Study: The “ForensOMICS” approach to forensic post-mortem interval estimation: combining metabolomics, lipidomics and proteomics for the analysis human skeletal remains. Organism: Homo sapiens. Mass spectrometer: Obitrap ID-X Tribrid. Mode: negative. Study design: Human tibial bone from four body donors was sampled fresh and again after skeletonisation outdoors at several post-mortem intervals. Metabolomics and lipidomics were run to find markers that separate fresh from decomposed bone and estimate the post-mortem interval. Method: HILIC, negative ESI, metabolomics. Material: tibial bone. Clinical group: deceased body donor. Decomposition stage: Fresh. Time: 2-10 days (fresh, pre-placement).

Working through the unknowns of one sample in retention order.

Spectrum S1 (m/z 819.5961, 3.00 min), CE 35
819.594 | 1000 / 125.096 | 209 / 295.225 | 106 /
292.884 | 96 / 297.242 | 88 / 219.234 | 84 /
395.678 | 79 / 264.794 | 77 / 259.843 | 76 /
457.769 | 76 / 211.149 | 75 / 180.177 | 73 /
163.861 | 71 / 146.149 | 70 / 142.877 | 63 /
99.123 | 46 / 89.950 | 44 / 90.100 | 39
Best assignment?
The ion is C48H83O10-. A better scan would help confirm this.

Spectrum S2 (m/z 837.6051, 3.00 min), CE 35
837.605 | 1000 "C48H85O11- (precursor)" / 281.247 | 234 "C18H33O2-" / 125.096 | 115 "C8H13O-" /
255.231 | 64 "C16H31O2-" / 531.687 | 53 / 319.154 | 52 "C18H23O5-" /
273.171 | 51 "C14H25O5-" / 538.928 | 51 / 633.774 | 49 /
158.975 | 47 / 162.945 | 44 / 275.035 | 42 /
180.164 | 41 / 107.064 | 37 / 151.119 | 35 /
136.998 | 35 / 141.843 | 34
Annotation?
Ion C48H85O11-, likely [M-H]- of C48H86O11; structure open. A better scan would help confirm this. Estimated probability 0.76.

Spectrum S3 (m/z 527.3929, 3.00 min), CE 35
283.263 | 1000 "C18H35O2-" / 527.393 | 965 "C30H55O7- (precursor)" / 125.096 | 771 "C8H13O-" /
391.233 | 531 / 187.097 | 396 "C9H15O4-" / 243.122 | 270 "C12H19O5-" /
254.915 | 250 / 261.133 | 244 "C12H21O6-" / 481.284 | 172 /
186.929 | 171 / 322.903 | 163 / 447.996 | 95 /
513.525 | 91 / 81.996 | 90 / 276.908 | 86 /
364.835 | 81 / 320.153 | 79 / 463.277 | 78 /
76.082 | 74
Best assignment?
Ion formula probably C30H55O7-.

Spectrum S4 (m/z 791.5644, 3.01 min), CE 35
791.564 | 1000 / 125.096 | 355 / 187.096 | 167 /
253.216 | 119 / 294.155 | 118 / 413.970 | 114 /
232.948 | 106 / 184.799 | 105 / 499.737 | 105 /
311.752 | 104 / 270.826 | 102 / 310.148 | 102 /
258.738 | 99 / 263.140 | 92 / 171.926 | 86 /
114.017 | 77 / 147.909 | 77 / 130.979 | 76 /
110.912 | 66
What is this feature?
The ion is C46H79O10-. A better scan would help confirm this.

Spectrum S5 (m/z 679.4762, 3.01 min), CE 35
125.097 | 1000 "C8H13O-" / 525.378 | 795 "C30H53O7-" / 281.247 | 764 "C18H33O2-" /
679.478 | 724 "C39H67O9- (precursor)" / 187.097 | 300 "C9H15O4-" / 415.232 | 298 "C21H35O8-" /
171.102 | 215 "C9H15O3-" / 261.134 | 186 "C12H21O6-" / 351.369 | 157 /
645.007 | 152 / 272.979 | 146 / 146.941 | 138 /
243.123 | 128 "C12H19O5-" / 203.760 | 125 / 218.186 | 123 /
115.981 | 123
Annotation?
Ion formula probably C39H67O9-.

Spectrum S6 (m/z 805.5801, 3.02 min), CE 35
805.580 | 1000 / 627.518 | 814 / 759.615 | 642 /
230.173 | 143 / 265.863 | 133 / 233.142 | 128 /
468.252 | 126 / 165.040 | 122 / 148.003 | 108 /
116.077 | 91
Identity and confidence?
Ion formula probably C47H81O10-. This ion alone may not settle the call.

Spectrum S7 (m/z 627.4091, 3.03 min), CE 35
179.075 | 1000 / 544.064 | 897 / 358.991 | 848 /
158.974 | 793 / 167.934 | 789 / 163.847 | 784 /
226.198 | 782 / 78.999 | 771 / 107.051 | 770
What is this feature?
The ion is C34H59O10-. A better scan would help confirm this. Some main peaks are unassigned, so the spectrum may be mixed.

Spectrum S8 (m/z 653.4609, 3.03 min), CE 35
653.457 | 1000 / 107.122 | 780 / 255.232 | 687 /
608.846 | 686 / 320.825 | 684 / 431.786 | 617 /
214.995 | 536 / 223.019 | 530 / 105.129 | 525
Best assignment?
The ion is C37H65O9-. A better scan would help confirm this. Some main peaks are unassigned, so the spectrum may be mixed.

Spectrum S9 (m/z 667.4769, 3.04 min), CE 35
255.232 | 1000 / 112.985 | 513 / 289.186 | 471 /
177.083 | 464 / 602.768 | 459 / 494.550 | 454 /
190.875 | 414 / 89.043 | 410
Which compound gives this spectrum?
Ion formula probably C38H67O9-. Some main peaks are unassigned, so the spectrum may be mixed.

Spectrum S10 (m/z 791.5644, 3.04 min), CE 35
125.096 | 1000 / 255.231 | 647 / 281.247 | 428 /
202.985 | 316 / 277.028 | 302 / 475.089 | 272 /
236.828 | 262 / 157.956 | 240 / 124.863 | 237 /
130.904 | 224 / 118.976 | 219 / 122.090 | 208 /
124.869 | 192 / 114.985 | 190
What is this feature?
The ion is C46H79O10-. A better scan would help confirm this.

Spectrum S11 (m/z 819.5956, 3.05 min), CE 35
819.594 | 1000 "C48H83O10- (precursor)" / 281.247 | 229 "C18H33O2-" / 125.096 | 223 "C8H13O-" /
305.240 | 81 / 323.912 | 74 / 255.232 | 71 "C16H31O2-" /
189.987 | 63 / 107.016 | 52 / 99.124 | 41 /
102.083 | 41 / 94.958 | 37
What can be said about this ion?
Ion formula probably C48H83O10-.

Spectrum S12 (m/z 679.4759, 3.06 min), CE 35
125.096 | 1000 "C8H13O-" / 679.476 | 863 "C39H67O9- (precursor)" / 281.248 | 700 "C18H33O2-" /
525.378 | 511 "C30H53O7-" / 267.007 | 406 / 543.513 | 400 /
200.993 | 393 / 284.017 | 390 / 589.169 | 382 /
84.978 | 366
Identity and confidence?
Ion formula probably C39H67O9-.

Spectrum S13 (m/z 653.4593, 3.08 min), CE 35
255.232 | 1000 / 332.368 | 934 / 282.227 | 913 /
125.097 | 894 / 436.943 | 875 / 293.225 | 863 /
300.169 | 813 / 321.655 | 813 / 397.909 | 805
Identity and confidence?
The ion is C37H65O9-. A better scan would help confirm this. Some main peaks are unassigned, so the spectrum may be mixed.

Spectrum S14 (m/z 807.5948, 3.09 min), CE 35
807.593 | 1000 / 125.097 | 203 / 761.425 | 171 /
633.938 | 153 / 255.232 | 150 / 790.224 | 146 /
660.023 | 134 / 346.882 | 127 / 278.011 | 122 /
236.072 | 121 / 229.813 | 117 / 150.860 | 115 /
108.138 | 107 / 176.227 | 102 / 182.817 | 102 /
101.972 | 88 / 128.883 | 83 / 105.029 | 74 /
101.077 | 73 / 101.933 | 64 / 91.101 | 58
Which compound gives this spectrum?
Ion formula probably C47H83O10-. A better scan would help confirm this. Some main peaks are unassigned, so the spectrum may be mixed.

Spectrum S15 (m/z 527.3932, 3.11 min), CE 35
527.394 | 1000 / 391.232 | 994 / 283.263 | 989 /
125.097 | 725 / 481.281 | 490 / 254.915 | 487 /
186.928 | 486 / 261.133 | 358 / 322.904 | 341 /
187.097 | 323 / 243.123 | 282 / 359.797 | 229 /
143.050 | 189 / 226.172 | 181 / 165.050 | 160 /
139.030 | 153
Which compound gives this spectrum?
The ion is C30H55O7-.

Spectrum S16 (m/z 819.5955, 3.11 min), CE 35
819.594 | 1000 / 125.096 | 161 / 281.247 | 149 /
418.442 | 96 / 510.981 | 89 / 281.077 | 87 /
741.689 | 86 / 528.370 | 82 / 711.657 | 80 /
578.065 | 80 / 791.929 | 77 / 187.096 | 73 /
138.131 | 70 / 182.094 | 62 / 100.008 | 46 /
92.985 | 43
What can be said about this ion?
The ion is C48H83O10-. A better scan would help confirm this.

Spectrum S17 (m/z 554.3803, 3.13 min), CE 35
494.360 | 1000 "C25H53NO6P- (loss of C2H4O2)" / 405.275 | 72 "C21H42O5P-" / 78.958 | 59 "O3P-" /
168.042 | 51 "C4H11NO4P-" / 554.379 | 23 "C27H57NO8P- (precursor)" / 186.984 | 22 /
188.178 | 21 / 199.917 | 21 / 510.979 | 20
What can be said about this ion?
A weak lead: LPC O-18:0, C26H56NO6P, [M+HCOO]-. Estimated probability 0.61.

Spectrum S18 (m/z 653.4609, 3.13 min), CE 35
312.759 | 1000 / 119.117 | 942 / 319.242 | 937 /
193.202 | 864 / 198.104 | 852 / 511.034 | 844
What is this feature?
The ion is C37H65O9-. A better scan would help confirm this. Some main peaks are unassigned, so the spectrum may be mixed.

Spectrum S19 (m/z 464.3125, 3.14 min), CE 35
464.313 | 1000 "C23H47NO6P- (precursor)" / 196.037 | 225 "C5H11NO5P-" / 267.268 | 154 "C18H35O-" /
78.959 | 132 "O3P-" / 140.011 | 100 "C2H7NO4P-" / 191.946 | 60 /
453.491 | 48 / 237.292 | 42 / 79.105 | 41 /
110.033 | 41 / 125.082 | 36 / 375.198 | 36 /
109.095 | 36 / 204.257 | 35
Identity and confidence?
Ion formula probably C23H47NO6P-. A better scan would help confirm this. Estimated probability 0.71.
